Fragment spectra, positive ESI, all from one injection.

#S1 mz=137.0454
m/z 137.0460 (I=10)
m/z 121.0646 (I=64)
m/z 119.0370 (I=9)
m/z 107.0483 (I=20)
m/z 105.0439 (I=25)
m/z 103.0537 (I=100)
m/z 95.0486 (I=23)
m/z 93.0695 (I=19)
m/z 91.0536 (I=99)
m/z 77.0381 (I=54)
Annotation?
The ion is C5H5N4O+. Much of the strong signal is not assigned to this ion. RT = 0.3 min

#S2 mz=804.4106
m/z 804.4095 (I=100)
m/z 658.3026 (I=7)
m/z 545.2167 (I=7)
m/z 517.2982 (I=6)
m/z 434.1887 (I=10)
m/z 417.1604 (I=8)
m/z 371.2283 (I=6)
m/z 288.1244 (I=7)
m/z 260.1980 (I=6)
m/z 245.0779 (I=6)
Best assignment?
Unassigned. RT = 0.5 min

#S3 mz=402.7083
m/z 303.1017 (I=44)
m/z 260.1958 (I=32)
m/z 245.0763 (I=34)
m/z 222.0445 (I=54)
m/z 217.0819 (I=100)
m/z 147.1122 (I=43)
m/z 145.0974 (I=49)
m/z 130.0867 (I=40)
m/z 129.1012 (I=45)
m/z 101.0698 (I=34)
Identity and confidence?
Fragments with one fitting formula: 101.0698 C4H9N2O+. RT = 0.5 min

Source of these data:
Source: Acinonyx jubatus
Instrument: maXis
Study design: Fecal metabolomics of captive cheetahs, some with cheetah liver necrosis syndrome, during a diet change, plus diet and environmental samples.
Health: healthy
Material: feces
Dataset: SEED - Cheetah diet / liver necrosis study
